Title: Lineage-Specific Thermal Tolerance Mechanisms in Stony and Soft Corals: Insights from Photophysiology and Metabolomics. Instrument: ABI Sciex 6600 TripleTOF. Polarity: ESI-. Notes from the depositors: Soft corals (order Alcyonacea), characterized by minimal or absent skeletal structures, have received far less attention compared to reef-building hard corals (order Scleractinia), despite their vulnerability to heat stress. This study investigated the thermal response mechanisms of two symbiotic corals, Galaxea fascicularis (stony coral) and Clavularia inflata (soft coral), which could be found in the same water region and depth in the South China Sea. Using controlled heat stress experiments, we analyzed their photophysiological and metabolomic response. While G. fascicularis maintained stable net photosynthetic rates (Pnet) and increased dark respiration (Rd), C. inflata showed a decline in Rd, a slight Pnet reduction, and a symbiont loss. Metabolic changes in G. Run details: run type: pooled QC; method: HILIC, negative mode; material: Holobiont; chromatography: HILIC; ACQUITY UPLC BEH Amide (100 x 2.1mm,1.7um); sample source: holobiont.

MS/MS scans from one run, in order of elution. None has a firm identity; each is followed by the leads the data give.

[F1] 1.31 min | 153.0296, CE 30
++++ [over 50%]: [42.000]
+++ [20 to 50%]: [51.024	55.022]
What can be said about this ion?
Ion formula probably C6H5N2O3-. Estimated probability 0.62.
Assigned peaks: 42.000 CNO-; 51.024 C4H3-
Chance of each structure for C6H6N2O3 [M-H]-: 2-Amino-4-nitrophenol, Nc1cc([N+](=O)[O-])ccc1O: 0.10; something else: 0.90

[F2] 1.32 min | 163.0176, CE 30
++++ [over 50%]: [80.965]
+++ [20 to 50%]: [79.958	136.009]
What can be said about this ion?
C4H7N2O3S-; most likely C4H8N2O3S as [M-H]-. No structure assigned. Estimated probability 1.00.
Assigned peaks: 80.965 HO3S- (C4H6N2 lost); 136.009 C3H6NO3S- (HCN lost)
Chance of each structure for C4H8N2O3S [M-H]-: 2-(cyanomethylamino)ethanesulfonic acid, N#CCNCCS(=O)(=O)O: 0.24; N#CC(N)CCS(=O)(=O)O (in silico): 0.04; something else: 0.72

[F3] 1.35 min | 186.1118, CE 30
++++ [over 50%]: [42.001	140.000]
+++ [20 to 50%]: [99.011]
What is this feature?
The ion is C9H16NO3-. This scan alone may not settle the call. Some main peaks are unassigned, so the spectrum may be mixed. The spectrum may be mixed.

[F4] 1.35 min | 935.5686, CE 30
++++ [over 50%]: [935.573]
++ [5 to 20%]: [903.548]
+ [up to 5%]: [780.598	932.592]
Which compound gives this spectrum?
Ion formula probably C48H89O13P2-. This scan alone may not settle the call. Estimated probability 0.90.
Assigned peaks: 903.548 C47H85O12P2- (CH4O lost); 935.573 C48H89O13P2- (precursor)
Chance of each structure for C48H90O13P2 [M-H]-: CCCCCC=CCC=CCC=CCCCCC(=O)OCC(COP(=O)(O)OCC(O)COP(=O)(O)O)OC(=O)CCCCCCCCCCCCCCCCCCCCCCC: 0.18; CCCCCC=CCC=CCC=CCCCCC(=O)OC(COC(=O)CCCCCCCCCCCCCCCCCCCCCCC)COP(=O)(O)OCC(O)COP(=O)(O)O: 0.05; CCCCCC=CCC=CCC=CCCCCCCCCC(=O)OCC(COP(=O)(O)OCC(O)COP(=O)(O)O)OC(=O)CCCCCCCCCCCCCCCCCCC: 0.03; something else: 0.74

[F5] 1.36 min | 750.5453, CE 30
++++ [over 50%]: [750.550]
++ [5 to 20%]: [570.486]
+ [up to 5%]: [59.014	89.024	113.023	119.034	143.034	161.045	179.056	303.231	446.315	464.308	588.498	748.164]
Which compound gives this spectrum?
Tentative formulas, best first: C43H77NO7P- (score 0.52, explains 95%); C43H76NO9- (score 0.28, explains 95%). The first would be C43H78NO7P as [M-H]-. Under C43H77NO7P-: main product ions: 588.498 C37H66NO4-, 303.231 C20H31O2-, 143.034 C6H7O4-, 119.034 C4H7O4-, 113.023 C5H5O3-, 89.024 C3H5O3-, 59.014 C2H3O2-. Neutral losses: C6H12O6 to 570.486.

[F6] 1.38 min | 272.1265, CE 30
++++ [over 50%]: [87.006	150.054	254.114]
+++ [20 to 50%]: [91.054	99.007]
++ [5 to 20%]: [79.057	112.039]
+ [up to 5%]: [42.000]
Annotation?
Ion formula probably C16H18NO3-. This scan alone may not settle the call. Estimated probability 0.83. The spectrum may be mixed.
Assigned peaks: 42.000 CNO-; 79.057 C6H7-; 91.054 C7H7-; 99.007 C4H3O3-; 112.039 C5H6NO2-; 150.054 C8H8NO2-

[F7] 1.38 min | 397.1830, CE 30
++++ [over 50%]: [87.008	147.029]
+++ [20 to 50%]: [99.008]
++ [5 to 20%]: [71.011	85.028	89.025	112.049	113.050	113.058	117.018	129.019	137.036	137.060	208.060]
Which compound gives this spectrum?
Ion formula probably C20H29O8-. This scan alone may not settle the call. Estimated probability 0.80. The spectrum may be mixed.
Assigned peaks: 85.028 C4H5O2-; 87.008 C3H3O3-; 89.025 C3H5O3-; 99.008 C4H3O3-; 117.018 C4H5O4-; 129.019 C5H5O4-; 137.060 C8H9O2-; 147.029 C5H7O5-

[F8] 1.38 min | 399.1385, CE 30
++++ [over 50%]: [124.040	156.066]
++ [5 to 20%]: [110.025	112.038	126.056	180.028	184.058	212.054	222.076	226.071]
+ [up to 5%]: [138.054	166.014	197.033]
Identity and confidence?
Reads as magnesium adduct ion (MgC16H25NO9-). Estimated probability 0.58.

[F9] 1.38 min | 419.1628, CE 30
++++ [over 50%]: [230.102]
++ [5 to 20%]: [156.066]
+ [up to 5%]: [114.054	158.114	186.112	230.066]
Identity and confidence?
Ion formula probably C20H28NaO8-. Another ion of the same compound would help confirm this. Some main peaks are unassigned, so the spectrum may be mixed.

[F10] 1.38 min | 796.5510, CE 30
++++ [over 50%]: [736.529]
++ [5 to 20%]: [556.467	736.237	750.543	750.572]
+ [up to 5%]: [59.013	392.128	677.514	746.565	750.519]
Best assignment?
Neutral losses: CH2O2 to 750.543, C2H4O2 to 736.529.

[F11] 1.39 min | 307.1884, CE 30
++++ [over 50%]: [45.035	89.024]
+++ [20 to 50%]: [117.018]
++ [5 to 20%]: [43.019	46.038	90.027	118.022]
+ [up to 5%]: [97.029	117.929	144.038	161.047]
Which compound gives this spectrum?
Ion formula probably C18H27O4-. Estimated probability 0.53. The spectrum may be mixed.
Assigned peaks: 43.019 C2H3O-; 45.035 C2H5O-; 89.024 C3H5O3-; 117.018 C4H5O4-

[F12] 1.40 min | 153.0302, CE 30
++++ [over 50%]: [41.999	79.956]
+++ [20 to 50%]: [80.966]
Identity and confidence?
Ion formula probably C6H5N2O3-. Some main peaks are unassigned, so the spectrum may be mixed.

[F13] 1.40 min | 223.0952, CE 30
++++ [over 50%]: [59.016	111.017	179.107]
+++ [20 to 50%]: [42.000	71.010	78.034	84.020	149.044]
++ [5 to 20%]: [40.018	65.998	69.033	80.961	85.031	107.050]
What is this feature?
The ion is C12H15O4-. This scan alone may not settle the call. Estimated probability 0.92. The spectrum may be mixed.
Assigned peaks: 59.016 C2H3O2-; 69.033 C4H5O-; 85.031 C4H5O2-; 107.050 C7H7O-; 179.107 C11H15O2- (CO2 lost)

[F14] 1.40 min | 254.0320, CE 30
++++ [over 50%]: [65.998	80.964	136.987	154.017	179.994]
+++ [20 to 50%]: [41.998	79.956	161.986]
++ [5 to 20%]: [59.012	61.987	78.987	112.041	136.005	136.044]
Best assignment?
Fragments with one fitting formula: 59.012 C2H3O2-.

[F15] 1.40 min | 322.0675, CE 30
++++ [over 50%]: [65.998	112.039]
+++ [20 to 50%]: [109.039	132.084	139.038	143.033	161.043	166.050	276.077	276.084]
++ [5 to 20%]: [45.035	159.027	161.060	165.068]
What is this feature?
Tentative formulas, best first: C13H12N3O7- (score 0.51, explains 86%). The first would be C13H13N3O7 as [M-H]-. Under C13H12N3O7-: fragments: 166.050 C8H8NO3-, 165.068 C8H9N2O2-, 161.060 C10H9O2-, 112.039 C5H6NO2-, 109.039 C5H5N2O-, 65.998 C3NO-, 45.035 C2H5O-.

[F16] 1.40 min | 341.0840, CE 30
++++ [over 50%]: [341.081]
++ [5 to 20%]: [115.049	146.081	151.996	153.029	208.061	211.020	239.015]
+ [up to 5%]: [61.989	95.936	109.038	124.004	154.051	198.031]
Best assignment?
The ion is C11H21N2O6S2-. This scan alone may not settle the call. Estimated probability 0.95.
Assigned peaks: 146.081 C6H12NO3-; 153.029 C6H5N2O3-; 154.051 C7H8NO3-; 208.061 C10H10NO4-; 239.015 C6H11N2O4S2-; 341.081 C11H21N2O6S2- (precursor)

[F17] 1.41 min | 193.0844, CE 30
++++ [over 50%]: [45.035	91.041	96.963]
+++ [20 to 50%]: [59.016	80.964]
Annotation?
Ion formula probably C11H13O3-. This scan alone may not settle the call. Estimated probability 0.87. The spectrum may be mixed.
Assigned peaks: 45.035 C2H5O-; 59.016 C2H3O2-; 91.041 C3H7O3-

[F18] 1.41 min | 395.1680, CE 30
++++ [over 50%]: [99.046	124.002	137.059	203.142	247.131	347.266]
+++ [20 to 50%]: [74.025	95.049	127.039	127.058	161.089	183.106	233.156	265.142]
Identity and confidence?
Ion formula probably C20H27O8-. This scan alone may not settle the call. Estimated probability 0.81. The spectrum may be mixed.
Assigned peaks: 95.049 C6H7O-; 99.046 C5H7O2-; 127.039 C6H7O3-; 137.059 C8H9O2-; 203.142 C14H19O-; 233.156 C15H21O2-; 247.131 C15H19O3-; 265.142 C15H21O4-

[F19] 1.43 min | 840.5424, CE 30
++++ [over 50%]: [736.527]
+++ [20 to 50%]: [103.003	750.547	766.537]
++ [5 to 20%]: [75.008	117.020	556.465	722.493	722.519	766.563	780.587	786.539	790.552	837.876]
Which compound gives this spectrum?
Neutral losses: C2H2O3 to 766.537. Fragments with one fitting formula: 103.003 C3H3O4-, 75.008 C2H3O3-.

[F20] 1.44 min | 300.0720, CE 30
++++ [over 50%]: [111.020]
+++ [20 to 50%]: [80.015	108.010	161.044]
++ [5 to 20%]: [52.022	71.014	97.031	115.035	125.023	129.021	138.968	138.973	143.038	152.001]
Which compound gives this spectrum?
Fragments with one fitting formula: 80.015 C4H2NO-, 71.014 C3H3O2-.

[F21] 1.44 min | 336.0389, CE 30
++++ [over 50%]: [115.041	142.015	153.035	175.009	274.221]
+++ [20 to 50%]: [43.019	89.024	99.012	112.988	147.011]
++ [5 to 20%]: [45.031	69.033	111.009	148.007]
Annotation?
Fragments with one fitting formula: 89.024 C3H5O3-, 43.019 C2H3O-. Commonly read as 89.024 (lactate), though other structures fit. The spectrum may be mixed.

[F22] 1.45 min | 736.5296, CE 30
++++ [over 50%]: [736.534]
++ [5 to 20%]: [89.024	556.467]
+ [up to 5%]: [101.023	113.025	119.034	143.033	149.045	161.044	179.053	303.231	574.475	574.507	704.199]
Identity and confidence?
Ion formula probably C42H74NO9-. Likely class: Sphingolipids. Estimated probability 0.84.
Assigned peaks: 89.024 C3H5O3-; 101.023 C4H5O3-; 113.025 C5H5O3-; 119.034 C4H7O4-; 149.045 C5H9O5-; 161.044 C6H9O5-; 303.231 C20H31O2-; 574.507 C33H68NO6-; 736.534 C42H74NO9- (precursor)

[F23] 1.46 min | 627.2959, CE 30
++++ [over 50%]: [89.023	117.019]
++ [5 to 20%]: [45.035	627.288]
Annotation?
Tentative formulas, best first: C38H43O8- (score 0.29, explains 96%); C31H47O13- (score 0.16, explains 96%). Fragments with one fitting formula: 89.023 C3H5O3-, 45.035 C2H5O-. Commonly read as 89.023 (lactate), though other structures fit.

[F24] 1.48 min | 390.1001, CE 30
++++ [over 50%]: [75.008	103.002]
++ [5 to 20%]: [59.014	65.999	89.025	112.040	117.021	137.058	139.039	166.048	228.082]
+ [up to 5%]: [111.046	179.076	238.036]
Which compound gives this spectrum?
Fragments with one fitting formula: 103.002 C3H3O4-, 75.008 C2H3O3-, 59.014 C2H3O2-.

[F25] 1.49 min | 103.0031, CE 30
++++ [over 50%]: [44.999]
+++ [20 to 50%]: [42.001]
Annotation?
Ion formula probably C3H3O4-. Estimated probability 0.80.
Assigned peaks: 44.999 CHO2- (C2H2O2 lost)

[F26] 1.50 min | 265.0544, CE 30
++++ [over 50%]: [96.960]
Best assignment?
Ion formula probably C13H13O4S-. This scan alone may not settle the call. Estimated probability 0.81. The spectrum may be mixed.
Assigned peaks: 96.960 HO4S-

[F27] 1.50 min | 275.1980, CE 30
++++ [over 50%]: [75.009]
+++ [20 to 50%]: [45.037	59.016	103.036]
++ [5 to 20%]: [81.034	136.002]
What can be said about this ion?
Ion formula probably C18H27O2-. This scan alone may not settle the call. Some main peaks are unassigned, so the spectrum may be mixed. The spectrum may be mixed.

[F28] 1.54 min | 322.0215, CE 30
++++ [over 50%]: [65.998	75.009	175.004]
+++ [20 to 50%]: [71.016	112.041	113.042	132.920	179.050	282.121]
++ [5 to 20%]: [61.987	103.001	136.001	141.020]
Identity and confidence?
Ion formula probably C8H13NNaO9S-. Another ion of the same compound would help confirm this. Estimated probability 0.55. The spectrum may be mixed.
Assigned peaks: 71.016 C3H3O2-; 75.009 C2H3O3-; 103.001 CH4NaO4-; 112.041 C5H6NO2-; 136.001 C4H3NNaO3-; 141.020 C6H5O4-; 175.004 C4H8NaO4S-

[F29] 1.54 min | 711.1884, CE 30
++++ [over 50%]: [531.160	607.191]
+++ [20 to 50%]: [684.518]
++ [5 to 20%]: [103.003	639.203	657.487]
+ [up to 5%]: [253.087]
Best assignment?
Tentative formulas, best first: C30H35N2O18- (score 0.21, explains 73%); C28H39O21- (score 0.11, explains 73%). Fragments with one fitting formula: 103.003 C3H3O4-.
